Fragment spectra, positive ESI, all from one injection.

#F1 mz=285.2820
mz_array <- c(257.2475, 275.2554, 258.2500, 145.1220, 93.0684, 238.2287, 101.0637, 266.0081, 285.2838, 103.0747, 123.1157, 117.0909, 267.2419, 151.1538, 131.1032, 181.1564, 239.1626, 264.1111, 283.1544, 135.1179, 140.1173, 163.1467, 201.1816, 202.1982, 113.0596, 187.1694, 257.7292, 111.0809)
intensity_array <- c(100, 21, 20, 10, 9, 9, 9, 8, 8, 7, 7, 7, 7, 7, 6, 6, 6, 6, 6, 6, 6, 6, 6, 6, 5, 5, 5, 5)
[M+H]+ of C18H36O2; a weak lead is ethyl hexadecanoate, CCCCCCCCCCCCCCCC(=O)OCC or something close to it. Eluted at 8.9 min.
Chance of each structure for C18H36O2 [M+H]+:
- ethyl hexadecanoate, CCCCCCCCCCCCCCCC(=O)OCC: 57%
- something else: 43%
Peaks:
- m/z 257.2475 C16H33O2+ (loss of C2H4)
- m/z 201.1816 C12H25O2+ (loss of C6H12)
- m/z 187.1694 C11H23O2+ (loss of C7H14)
- m/z 145.1220 C8H17O2+
- m/z 135.1179 C10H15+
- m/z 123.1157 C9H15+
- m/z 117.0909 C6H13O2+
- m/z 111.0809 C7H11O+
- m/z 103.0747 C5H11O2+
- m/z 93.0684 C7H9+

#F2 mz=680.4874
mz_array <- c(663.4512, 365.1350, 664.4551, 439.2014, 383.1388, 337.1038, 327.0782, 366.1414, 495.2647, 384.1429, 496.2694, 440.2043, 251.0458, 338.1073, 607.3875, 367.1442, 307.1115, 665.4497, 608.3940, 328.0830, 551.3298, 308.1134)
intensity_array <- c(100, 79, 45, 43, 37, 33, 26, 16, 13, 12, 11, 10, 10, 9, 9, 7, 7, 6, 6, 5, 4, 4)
[M+NH4]+ of C42H63O4P, probably Tris(2,4-di-tert-butylphenyl)phosphate, CC(C)(C)c1ccc(OP(=O)(Oc2ccc(C(C)(C)C)cc2C(C)(C)C)Oc2ccc(C(C)(C)C)cc2C(C)(C)C)c(C(C)(C)C)c1. Eluted at 8.9 min.
Chance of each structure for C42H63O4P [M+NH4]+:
- Tris(2,4-di-tert-butylphenyl)phosphate, CC(C)(C)c1ccc(OP(=O)(Oc2ccc(C(C)(C)C)cc2C(C)(C)C)Oc2ccc(C(C)(C)C)cc2C(C)(C)C)c(C(C)(C)C)c1: 82%
- something else: 18%
Peaks:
- m/z 663.4512 C42H64O4P+ (loss of NH3)
- m/z 607.3875 C38H56O4P+ (loss of C4H11N)
- m/z 551.3298 C34H48O4P+
- m/z 495.2647 C30H40O4P+
- m/z 439.2014 C26H32O4P+
- m/z 383.1388 C22H24O4P+
- m/z 307.1115 C23H15O+

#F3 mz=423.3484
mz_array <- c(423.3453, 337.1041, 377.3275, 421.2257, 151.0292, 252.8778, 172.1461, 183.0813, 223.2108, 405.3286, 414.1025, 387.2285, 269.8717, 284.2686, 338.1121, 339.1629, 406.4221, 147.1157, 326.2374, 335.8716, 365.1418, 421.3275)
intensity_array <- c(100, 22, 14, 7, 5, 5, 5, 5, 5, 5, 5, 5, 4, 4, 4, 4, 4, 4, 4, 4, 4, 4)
Ion formula probably C24H48NaO4+. Another ion of the same compound would help confirm this. Eluted at 9.2 min.

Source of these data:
Sample origin: Homo sapiens
Acquired on: maXis
Study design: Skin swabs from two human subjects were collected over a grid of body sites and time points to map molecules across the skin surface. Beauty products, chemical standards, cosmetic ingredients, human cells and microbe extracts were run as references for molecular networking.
Material: skin swab
Project: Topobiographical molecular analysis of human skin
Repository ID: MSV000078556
